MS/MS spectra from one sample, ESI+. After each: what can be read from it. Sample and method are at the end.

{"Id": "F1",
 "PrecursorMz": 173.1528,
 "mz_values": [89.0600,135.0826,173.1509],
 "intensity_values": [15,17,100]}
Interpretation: The ion is C10H21O2+. A better scan would help confirm this. Retention 5.5 min.

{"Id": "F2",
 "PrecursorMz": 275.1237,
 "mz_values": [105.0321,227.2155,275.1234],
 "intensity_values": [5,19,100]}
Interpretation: The ion is C14H20NaO4+. This ion alone may not settle the call. Retention 5.0 min.

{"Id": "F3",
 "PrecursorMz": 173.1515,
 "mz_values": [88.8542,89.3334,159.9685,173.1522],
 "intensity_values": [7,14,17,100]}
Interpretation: Best ion formula, uncertain: C10H21O2+. A better scan would help confirm this. Retention 5.5 min.

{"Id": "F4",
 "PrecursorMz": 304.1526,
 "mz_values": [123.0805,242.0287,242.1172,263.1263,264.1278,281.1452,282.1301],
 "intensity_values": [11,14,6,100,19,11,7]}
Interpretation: Tentative formulas, best first: C17H22NO4+ (53% of fragment height). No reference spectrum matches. Retention 5.0 min.

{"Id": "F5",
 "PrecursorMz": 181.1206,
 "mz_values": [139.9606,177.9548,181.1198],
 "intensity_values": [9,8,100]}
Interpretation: The ion is C9H18NaO2+. This ion alone may not settle the call. Retention 5.0 min.

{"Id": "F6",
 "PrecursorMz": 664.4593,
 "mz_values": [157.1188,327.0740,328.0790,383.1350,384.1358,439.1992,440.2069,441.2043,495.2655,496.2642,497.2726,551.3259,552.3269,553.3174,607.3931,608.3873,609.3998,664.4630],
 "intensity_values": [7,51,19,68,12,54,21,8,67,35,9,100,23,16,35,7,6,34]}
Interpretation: Best ion formula, uncertain: C42H64O4P+. The selected precursor is its M+1 isotope peak. Retention 9.2 min.

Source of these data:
Organism or sample type: Staphylococcus aureus
Instrument: maXis
Clinical group: atopic dermatitis
Material: bacterial isolate extract
Extract: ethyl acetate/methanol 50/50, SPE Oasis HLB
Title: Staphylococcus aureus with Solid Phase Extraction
